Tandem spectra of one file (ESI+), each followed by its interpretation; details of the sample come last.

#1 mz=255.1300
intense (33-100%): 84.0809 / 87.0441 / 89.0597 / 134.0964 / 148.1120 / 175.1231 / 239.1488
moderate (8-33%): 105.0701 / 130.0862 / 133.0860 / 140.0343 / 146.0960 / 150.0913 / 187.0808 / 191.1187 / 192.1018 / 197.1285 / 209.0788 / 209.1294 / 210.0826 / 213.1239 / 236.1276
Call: Likely formula C10H20N2O4 ([M+Na]+, ion C10H20N2NaO4+). A better scan would help confirm this. Confidence 0.74. Eluted at 0.7 min.
Peak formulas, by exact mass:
- m/z 213.1239 C10H17N2O3+
- m/z 209.0788 C9H14NaO4+
- m/z 197.1285 C10H17N2O2+
- m/z 150.0913 C9H12NO+
- m/z 140.0343 C6H6NO3+
- m/z 134.0964 C9H12N+
- m/z 133.0860 C6H13O3+
- m/z 130.0862 C6H12NO2+
- m/z 105.0701 C8H9+
- m/z 89.0597 C4H9O2+
- m/z 87.0441 C4H7O2+
- m/z 84.0809 C5H10N+

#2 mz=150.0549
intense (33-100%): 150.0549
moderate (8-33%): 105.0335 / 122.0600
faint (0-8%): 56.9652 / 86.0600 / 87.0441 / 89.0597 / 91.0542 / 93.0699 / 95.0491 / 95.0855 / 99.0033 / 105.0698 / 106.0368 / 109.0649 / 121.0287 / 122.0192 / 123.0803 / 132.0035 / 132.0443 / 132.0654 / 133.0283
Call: Likely formula C8H7NO2 ([M+H]+, ion C8H8NO2+). Confidence 0.82. Eluted at 0.7 min.
Chance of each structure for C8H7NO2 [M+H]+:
- 3,7a-dihydro-2H-isoindole-1,7-dione, O=C1C=CC=C2CNC(=O)C12, p=0.05
- 5-Hydroxyoxindole, O=C1Cc2cc(O)ccc2N1, p=0.04
- 4H-1,2-benzoxazin-3-one, O=C1Cc2ccccc2ON1, p=0.03
- other, p=0.88
Peak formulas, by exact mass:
- m/z 150.0549 C8H8NO2+ precursor
- m/z 133.0283 C8H5O2+
- m/z 132.0443 C8H6NO+
- m/z 122.0600 C7H8NO+
- m/z 121.0287 C7H5O2+
- m/z 105.0335 C7H5O+
- m/z 95.0491 C6H7O+
- m/z 91.0542 C7H7+

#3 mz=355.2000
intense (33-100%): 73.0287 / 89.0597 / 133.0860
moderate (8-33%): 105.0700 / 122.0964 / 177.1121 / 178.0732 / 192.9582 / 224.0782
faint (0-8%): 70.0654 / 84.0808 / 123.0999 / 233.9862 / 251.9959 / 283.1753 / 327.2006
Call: By mass alone: 133.0860 C6H13O3+, 122.0964 C8H12N+, 105.0700 C8H9+, 89.0597 C4H9O2+, 84.0808 C5H10N+, 73.0287 C3H5O2+. Often a marker: 133.0860 (polyethylene glycol unit), 89.0597 (polyethylene glycol unit); isomers are possible. Eluted at 0.7 min.

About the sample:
Source given for the study: environmental samples
Acquired on: Q Exactive
Preparation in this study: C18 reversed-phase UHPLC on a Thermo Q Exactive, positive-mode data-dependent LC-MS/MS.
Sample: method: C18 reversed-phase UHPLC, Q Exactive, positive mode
Project: EMP 500 Metabolomics
